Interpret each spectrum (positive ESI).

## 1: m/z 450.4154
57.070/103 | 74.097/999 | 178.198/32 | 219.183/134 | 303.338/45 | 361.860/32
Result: Fragments with one fitting formula: 74.097 C4H12N+, 57.070 C4H9+. Observed at 3.6 min.

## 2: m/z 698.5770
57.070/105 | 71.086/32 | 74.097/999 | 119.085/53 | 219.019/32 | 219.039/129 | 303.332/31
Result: Fragments with one fitting formula: 119.085 C9H11+, 74.097 C4H12N+, 57.070 C4H9+. Observed at 6.0 min.

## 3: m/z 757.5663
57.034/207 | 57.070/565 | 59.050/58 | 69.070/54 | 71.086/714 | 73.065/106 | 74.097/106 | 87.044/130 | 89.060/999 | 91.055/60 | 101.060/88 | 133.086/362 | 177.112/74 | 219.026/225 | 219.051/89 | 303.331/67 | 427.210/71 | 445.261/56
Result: Likely formula C39H80O13 ([M+H]+, ion C39H81O13+). (p = 0.92). Observed at 5.9 min.
Assigned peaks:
- 219.051 C8H11O7+
- 177.112 C8H17O4+
- 133.086 C6H13O3+
- 101.060 C5H9O2+
- 91.055 C7H7+
- 89.060 C4H9O2+
- 87.044 C4H7O2+
- 73.065 C4H9O+
- 71.086 C5H11+
- 69.070 C5H9+
- 59.050 C3H7O+
- 57.070 C4H9+
- 57.034 C3H5O+
Candidates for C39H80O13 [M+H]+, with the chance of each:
- CCCCCCCCCCCCCCCOCCOCCOCCOCCOCCOCCOCCOCCOCCOCCOCCOCCO, p=0.30
- not listed, p=0.70

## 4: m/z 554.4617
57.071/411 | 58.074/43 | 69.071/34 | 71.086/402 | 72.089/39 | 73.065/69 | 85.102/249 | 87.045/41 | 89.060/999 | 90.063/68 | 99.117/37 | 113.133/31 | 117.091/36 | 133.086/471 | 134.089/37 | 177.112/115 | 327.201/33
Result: Tentatively CCCCCCCCCCCCCCCOCCOCCOCCOCCOCCOCCOCCO or a related isomer (C29H60O8, [M+NH4]+). (p = 0.64). Observed at 5.7 min.
Assigned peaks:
- 87.045 C4H7O2+
- 85.102 C6H13+
- 73.065 C4H9O+
- 71.086 C5H11+
- 57.071 C4H9+
Candidates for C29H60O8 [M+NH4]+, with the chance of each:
- CCCCCCCCCCCCCCCOCCOCCOCCOCCOCCOCCOCCO, p=0.64
- not listed, p=0.36

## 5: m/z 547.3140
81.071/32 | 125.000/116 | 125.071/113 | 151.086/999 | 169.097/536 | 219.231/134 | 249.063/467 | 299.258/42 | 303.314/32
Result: Fragments with one fitting formula: 169.097 C8H13N2O2+, 151.086 C8H11N2O+, 125.071 C6H9N2O+. Observed at 5.1 min.

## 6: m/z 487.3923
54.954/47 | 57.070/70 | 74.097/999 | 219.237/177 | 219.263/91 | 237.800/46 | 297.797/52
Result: Fragments with one fitting formula: 74.097 C4H12N+, 57.070 C4H9+. Tentative formulas, best first: C27H55N2O3S+ (score 0.21, explains 48%). Observed at 4.4 min.

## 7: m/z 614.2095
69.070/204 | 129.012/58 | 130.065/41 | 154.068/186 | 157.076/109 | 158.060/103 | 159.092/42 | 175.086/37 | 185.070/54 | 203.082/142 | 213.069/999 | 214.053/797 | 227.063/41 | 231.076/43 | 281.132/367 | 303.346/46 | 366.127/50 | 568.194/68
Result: Fragments with one fitting formula: 158.060 C10H8NO+, 157.076 C10H9N2+, 69.070 C5H9+. Observed at 5.2 min.

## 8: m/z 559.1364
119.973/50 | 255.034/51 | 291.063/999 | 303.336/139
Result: Tentative composition C32H24NaO8+. Likely class: Anthracenes. (p = 0.61). Observed at 3.8 min.
Assigned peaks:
- 291.063 C16H12NaO4+

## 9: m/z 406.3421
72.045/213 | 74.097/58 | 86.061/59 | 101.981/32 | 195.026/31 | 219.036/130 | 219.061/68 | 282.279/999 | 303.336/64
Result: Fragments with one fitting formula: 86.061 C4H8NO+, 74.097 C4H12N+, 72.045 C3H6NO+. Observed at 5.0 min.

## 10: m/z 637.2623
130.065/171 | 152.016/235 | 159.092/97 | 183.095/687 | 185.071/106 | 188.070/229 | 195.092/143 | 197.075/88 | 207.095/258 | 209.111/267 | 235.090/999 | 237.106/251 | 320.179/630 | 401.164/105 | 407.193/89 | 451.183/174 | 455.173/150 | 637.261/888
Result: Fragments with one fitting formula: 159.092 C10H11N2+, 130.065 C9H8N+. Commonly read as 130.065 (indole methylene), though other structures fit. Observed at 3.8 min.

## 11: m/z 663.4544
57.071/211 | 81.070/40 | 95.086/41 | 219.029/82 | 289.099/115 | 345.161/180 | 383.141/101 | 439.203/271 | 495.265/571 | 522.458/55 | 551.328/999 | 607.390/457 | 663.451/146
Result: [M+H]+ of C42H63O4P, probably Tris(2,4-di-tert-butylphenyl)phosphate, CC(C)(C)c1ccc(OP(=O)(Oc2ccc(C(C)(C)C)cc2C(C)(C)C)Oc2ccc(C(C)(C)C)cc2C(C)(C)C)c(C(C)(C)C)c1. Likely class: Organic phosphoric acids and derivatives. (p = 0.76). Observed at 6.7 min.
Assigned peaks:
- 663.451 C42H64O4P+ (precursor)
- 607.390 C38H56O4P+ loss of C4H8
- 551.328 C34H48O4P+ loss of C8H16
- 495.265 C30H40O4P+ loss of C12H24
- 439.203 C26H32O4P+
- 383.141 C22H24O4P+
- 345.161 C20H26O3P+
- 289.099 C16H18O3P+
- 95.086 C7H11+
- 81.070 C6H9+
- 57.071 C4H9+ (piece *C(C)(C)C)
Candidates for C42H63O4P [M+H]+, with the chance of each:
- Tris(2,4-di-tert-butylphenyl)phosphate, CC(C)(C)c1ccc(OP(=O)(Oc2ccc(C(C)(C)C)cc2C(C)(C)C)Oc2ccc(C(C)(C)C)cc2C(C)(C)C)c(C(C)(C)C)c1, p=0.76
- tris(3,5-ditert-butylphenyl) phosphate, CC(C)(C)c1cc(OP(=O)(Oc2cc(C(C)(C)C)cc(C(C)(C)C)c2)Oc2cc(C(C)(C)C)cc(C(C)(C)C)c2)cc(C(C)(C)C)c1, p=0.04
- not listed, p=0.20

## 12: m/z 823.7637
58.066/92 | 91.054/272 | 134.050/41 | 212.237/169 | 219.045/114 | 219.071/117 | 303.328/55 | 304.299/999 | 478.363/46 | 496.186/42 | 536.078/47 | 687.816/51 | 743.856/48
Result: Fragments with one fitting formula: 91.054 C7H7+, 58.066 C3H8N+. Commonly read as 91.054 (benzyl or tropylium), though other structures fit. Observed at 4.8 min.

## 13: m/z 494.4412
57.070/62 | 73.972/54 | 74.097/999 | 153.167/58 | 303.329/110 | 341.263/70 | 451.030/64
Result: Fragments with one fitting formula: 74.097 C4H12N+, 57.070 C4H9+. Observed at 3.8 min.

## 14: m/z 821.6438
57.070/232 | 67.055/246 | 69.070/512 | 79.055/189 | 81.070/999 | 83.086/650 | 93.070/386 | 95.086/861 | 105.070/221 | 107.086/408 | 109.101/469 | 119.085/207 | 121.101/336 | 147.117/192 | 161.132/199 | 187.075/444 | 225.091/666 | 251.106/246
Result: Fragments with one fitting formula: 147.117 C11H15+, 121.101 C9H13+, 119.085 C9H11+, 109.101 C8H13+, 107.086 C8H11+, 105.070 C8H9+, 95.086 C7H11+, 93.070 C7H9+, 83.086 C6H11+, 81.070 C6H9+, 79.055 C6H7+, 69.070 C5H9+, 67.055 C5H7+. Observed at 7.6 min.

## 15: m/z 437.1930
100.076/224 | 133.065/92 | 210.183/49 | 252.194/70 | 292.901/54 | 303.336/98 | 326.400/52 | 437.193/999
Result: Tentative composition C24H30NaO6+. This scan alone may not settle the call. Observed at 5.2 min.

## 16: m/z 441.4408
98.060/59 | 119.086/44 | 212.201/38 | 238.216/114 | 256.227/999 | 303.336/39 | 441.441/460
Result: Tentative composition C27H57N2O2+. (p = 0.66). Observed at 5.6 min.
Assigned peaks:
- 441.441 C27H57N2O2+ (precursor)
- 256.227 C15H30NO2+ loss of C12H27N
- 119.086 C9H11+
- 98.060 C5H8NO+

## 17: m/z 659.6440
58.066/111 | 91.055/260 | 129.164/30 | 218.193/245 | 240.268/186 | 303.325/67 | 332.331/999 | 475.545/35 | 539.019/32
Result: Tentative formulas, best first: C43H83N2O2+ (score 0.54, explains 45%). Assuming C43H83N2O2+: main product ions: 332.331 C23H42N+, 91.055 C7H7+, 58.066 C3H8N+. Observed at 5.4 min.

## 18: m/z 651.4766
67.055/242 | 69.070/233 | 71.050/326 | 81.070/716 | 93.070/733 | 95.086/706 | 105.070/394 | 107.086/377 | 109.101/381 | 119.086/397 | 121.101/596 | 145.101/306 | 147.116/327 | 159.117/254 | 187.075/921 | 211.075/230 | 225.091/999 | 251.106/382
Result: Fragments with one fitting formula: 159.117 C12H15+, 145.101 C11H13+, 121.101 C9H13+, 119.086 C9H11+, 109.101 C8H13+, 107.086 C8H11+, 105.070 C8H9+, 95.086 C7H11+, 93.070 C7H9+, 81.070 C6H9+, 69.070 C5H9+, 67.055 C5H7+. Observed at 6.4 min.

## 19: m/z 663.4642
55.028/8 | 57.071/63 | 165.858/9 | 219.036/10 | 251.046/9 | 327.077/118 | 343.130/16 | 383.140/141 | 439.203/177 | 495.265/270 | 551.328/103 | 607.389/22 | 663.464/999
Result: Ion formula C33H68NaO11+; adduct and structure open. Another ion of the same compound would help confirm this. Observed at 5.7 min.

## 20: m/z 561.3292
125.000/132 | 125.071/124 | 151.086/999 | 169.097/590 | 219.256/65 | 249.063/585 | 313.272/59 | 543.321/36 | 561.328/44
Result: Fragments with one fitting formula: 169.097 C8H13N2O2+, 151.086 C8H11N2O+, 125.071 C6H9N2O+. Tentative formulas, best first: C32H46N2NaO5+ (score 0.36, explains 80%). Observed at 5.3 min.

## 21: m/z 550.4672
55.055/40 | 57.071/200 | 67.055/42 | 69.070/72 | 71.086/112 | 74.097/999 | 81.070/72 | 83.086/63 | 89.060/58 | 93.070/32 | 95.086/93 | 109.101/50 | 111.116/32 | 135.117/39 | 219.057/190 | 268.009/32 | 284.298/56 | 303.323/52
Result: Tentative composition C30H64NO7+. (p = 0.84). Observed at 6.2 min.
Assigned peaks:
- 109.101 C8H13+
- 95.086 C7H11+
- 83.086 C6H11+
- 81.070 C6H9+
- 71.086 C5H11+
- 69.070 C5H9+
- 67.055 C5H7+
- 57.071 C4H9+
- 55.055 C4H7+

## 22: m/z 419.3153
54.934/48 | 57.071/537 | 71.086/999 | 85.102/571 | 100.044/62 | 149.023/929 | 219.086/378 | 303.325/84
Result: Likely formula C26H42O4 ([M+H]+, ion C26H43O4+). (p = 0.96). Observed at 3.8 min.
Assigned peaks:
- 149.023 C8H5O3+
- 85.102 C6H13+
- 71.086 C5H11+
- 57.071 C4H9+
Candidates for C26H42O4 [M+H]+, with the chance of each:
- Diisononyl phthalate, CC(C)CCCCCCOC(=O)c1ccccc1C(=O)OCCCCCCC(C)C, p=0.30
- Bis(3,5,5-trimethylhexyl) phthalate, CC(CCOC(=O)c1ccccc1C(=O)OCCC(C)CC(C)(C)C)CC(C)(C)C, p=0.05
- bis(2,4-dimethylheptyl) benzene-1,2-dicarboxylate, CCCC(C)CC(C)COC(=O)c1ccccc1C(=O)OCC(C)CC(C)CCC, p=0.03
- not listed, p=0.62

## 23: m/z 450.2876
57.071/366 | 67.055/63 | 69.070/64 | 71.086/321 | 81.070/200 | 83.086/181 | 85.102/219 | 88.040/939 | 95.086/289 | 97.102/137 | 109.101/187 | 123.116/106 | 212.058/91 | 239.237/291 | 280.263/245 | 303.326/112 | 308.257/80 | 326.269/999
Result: Likely formula C22H43NO6S ([M+H]+, ion C22H44NO6S+). Likely class: Carboxylic acids and derivatives. (p = 0.72). Observed at 5.4 min.
Assigned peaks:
- 326.269 C19H36NO3+ loss of C3H8O3S
- 280.263 C18H34NO+ loss of C4H10O5S
- 239.237 C16H31O+
- 212.058 C6H14NO5S+
- 123.116 C9H15+
- 109.101 C8H13+
- 97.102 C7H13+
- 95.086 C7H11+
- 88.040 C3H6NO2+
- 85.102 C6H13+
- 83.086 C6H11+
- 81.070 C6H9+
- 71.086 C5H11+
- 69.070 C5H9+
- 67.055 C5H7+
- 57.071 C4H9+

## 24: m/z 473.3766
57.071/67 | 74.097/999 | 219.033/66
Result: Fragments with one fitting formula: 74.097 C4H12N+. Tentative formulas, best first: C26H53N2O3S+ (score 0.16, explains 57%). Observed at 7.3 min.

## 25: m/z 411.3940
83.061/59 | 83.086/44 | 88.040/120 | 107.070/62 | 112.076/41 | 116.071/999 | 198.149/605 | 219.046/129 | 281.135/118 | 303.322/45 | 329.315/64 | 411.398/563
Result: Tentative formulas, best first: C25H51N2O2+ (score 0.91, explains 58%). Top candidate: [M+H]+ of C25H50N2O2. Assuming C25H51N2O2+: peaks explained: 198.149 C11H20NO2+, 116.071 C5H10NO2+, 112.076 C6H10NO+, 88.040 C3H6NO2+, 83.086 C6H11+, 83.061 C4H7N2+. Observed at 5.5 min.

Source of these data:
Sample origin: Streptomyces sp.
MS platform: Q Exactive HF
Method: high mass range acquisition
Data set: Tuebingen Natural Product discover Class
